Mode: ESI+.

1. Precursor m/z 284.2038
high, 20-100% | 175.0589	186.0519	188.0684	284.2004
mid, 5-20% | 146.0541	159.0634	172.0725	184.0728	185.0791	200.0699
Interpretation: Probably not a sample metabolite as such: calcium adduct ion, CaC13H30N3O+. It comes off at 289 s.

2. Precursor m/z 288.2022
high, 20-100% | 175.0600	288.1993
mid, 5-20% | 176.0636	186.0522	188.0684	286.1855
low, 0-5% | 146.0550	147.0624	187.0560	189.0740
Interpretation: Probably not a sample metabolite as such: calcium adduct ion, CaC17H30N+. It comes off at 288 s.

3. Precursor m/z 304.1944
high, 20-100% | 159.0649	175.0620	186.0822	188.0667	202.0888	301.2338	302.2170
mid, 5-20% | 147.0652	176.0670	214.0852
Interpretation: Best ion formula, uncertain: C18H26NO3+. This scan alone may not settle the call. Some main peaks are unassigned, so the spectrum may be mixed. It comes off at 294 s.

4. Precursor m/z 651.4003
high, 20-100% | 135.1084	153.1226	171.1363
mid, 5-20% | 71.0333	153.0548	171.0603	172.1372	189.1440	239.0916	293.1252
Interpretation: Best ion formula, uncertain: C32H59O13+. This scan alone may not settle the call. Some main peaks are unassigned, so the spectrum may be mixed. It comes off at 293 s.

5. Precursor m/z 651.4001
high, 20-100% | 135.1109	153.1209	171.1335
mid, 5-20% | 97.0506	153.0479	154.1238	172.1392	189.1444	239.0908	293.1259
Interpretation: Best ion formula, uncertain: C32H59O13+. This scan alone may not settle the call. Some main peaks are unassigned, so the spectrum may be mixed. It comes off at 295 s.

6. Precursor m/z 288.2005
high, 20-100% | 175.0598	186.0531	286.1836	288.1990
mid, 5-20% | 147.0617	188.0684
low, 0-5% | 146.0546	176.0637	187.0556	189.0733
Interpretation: Probably not a sample metabolite as such: calcium adduct ion, CaC17H30N+. It comes off at 291 s.

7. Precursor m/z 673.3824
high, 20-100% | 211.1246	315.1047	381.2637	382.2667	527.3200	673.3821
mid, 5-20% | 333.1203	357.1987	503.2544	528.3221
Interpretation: Tentatively Rha-Rha-C10-C10, CCCCCCCC(CC(=O)O)OC(=O)CC(CCCCCCC)OC1OC(C)C(O)C(O)C1OC1OC(C)C(O)C(O)C1O or a related isomer (C32H58O13, [M+Na]+). Class: Fatty Acyls. It comes off at 291 s.
Candidates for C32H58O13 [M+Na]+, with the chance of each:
  0.61 Rha-Rha-C10-C10, CCCCCCCC(CC(=O)O)OC(=O)CC(CCCCCCC)OC1OC(C)C(O)C(O)C1OC1OC(C)C(O)C(O)C1O
  0.06 CCCCCCCC(CC(=O)O)OC(=O)CC(CCCCCCC)OC1OC(C)C(O)C(OC2OC(C)C(O)C(O)C2O)C1O
  0.05 CCCCCCCC(CC(=O)O)OC(=O)CC(CCCCCCC)OC1(OC2OC(C)C(O)C(O)C2O)COC(C)C(O)C1O
  0.04 CCCCCC(C)C(CC(=O)O)OC(=O)CC(OC1OC(C)C(O)C(O)C1OC1OC(C)C(O)C(O)C1O)C(C)CCCCC
  0.24 not listed
Peaks:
  333.1203 C14H21O9+
  503.2544 C24H39O11+ loss of C8H19NaO2
  527.3200 C26H48NaO9+ loss of C6H10O4
  673.3821 C32H58NaO13+ (precursor)

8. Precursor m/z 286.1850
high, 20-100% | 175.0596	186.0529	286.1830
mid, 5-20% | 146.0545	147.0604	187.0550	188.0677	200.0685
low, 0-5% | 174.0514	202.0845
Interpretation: Probably not a sample metabolite as such: calcium adduct ion, CaC15H29NNa+. It comes off at 293 s.

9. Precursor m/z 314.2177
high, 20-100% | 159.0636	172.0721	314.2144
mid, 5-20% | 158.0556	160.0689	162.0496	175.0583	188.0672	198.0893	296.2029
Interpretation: Probably not a sample metabolite as such: calcium adduct ion, CaC17H33NNa+. It comes off at 289 s.

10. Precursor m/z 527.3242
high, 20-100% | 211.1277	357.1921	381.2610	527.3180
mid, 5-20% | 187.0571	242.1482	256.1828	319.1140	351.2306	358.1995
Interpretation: The ion is C26H48NaO9+. Class: Fatty Acyls. This scan alone may not settle the call. It comes off at 295 s.
Peaks:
  187.0571 C6H12NaO5+
  381.2610 C20H38NaO5+ loss of C6H10O4
  527.3180 C26H48NaO9+ (precursor)

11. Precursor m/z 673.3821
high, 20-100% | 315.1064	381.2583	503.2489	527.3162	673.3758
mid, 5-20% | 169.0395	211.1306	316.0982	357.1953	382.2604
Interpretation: Tentatively Rha-Rha-C10-C10, CCCCCCCC(CC(=O)O)OC(=O)CC(CCCCCCC)OC1OC(C)C(O)C(O)C1OC1OC(C)C(O)C(O)C1O or a related isomer (C32H58O13, [M+Na]+). Class: Fatty Acyls. It comes off at 295 s.
Candidates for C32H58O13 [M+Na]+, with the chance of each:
  0.61 Rha-Rha-C10-C10, CCCCCCCC(CC(=O)O)OC(=O)CC(CCCCCCC)OC1OC(C)C(O)C(O)C1OC1OC(C)C(O)C(O)C1O
  0.06 CCCCCCCC(CC(=O)O)OC(=O)CC(CCCCCCC)OC1OC(C)C(O)C(OC2OC(C)C(O)C(O)C2O)C1O
  0.05 CCCCCCCC(CC(=O)O)OC(=O)CC(CCCCCCC)OC1(OC2OC(C)C(O)C(O)C2O)COC(C)C(O)C1O
  0.04 CCCCCC(C)C(CC(=O)O)OC(=O)CC(OC1OC(C)C(O)C(O)C1OC1OC(C)C(O)C(O)C1O)C(C)CCCCC
  0.24 not listed
Peaks:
  381.2583 C20H38NaO5+
  527.3162 C26H48NaO9+ loss of C6H10O4
  673.3758 C32H58NaO13+ (precursor)

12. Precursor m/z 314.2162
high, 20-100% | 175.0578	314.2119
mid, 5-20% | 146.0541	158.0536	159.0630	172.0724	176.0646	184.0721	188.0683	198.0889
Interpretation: Likely metal adduct ion. This scan alone may not settle the call. It comes off at 291 s.

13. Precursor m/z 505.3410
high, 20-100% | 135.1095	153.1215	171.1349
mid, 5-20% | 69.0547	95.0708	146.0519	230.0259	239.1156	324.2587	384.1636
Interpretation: Best ion formula, uncertain: C26H49O9+. This scan alone may not settle the call. Some main peaks are unassigned, so the spectrum may be mixed. It comes off at 291 s.

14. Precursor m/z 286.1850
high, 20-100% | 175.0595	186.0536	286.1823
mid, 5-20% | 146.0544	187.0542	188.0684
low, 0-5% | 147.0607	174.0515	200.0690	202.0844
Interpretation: Probably not a sample metabolite as such: calcium adduct ion, CaC17H28N+. It comes off at 295 s.

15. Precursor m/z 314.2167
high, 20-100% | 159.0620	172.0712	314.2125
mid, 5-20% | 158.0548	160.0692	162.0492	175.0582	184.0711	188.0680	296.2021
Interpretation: C20H28NO2+; most likely C20H27NO2 as [M+H]+. No structure assigned. It comes off at 287 s.

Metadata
Organism or sample type: Pseudomonas aeruginosa
MS platform: microTOF LC
Run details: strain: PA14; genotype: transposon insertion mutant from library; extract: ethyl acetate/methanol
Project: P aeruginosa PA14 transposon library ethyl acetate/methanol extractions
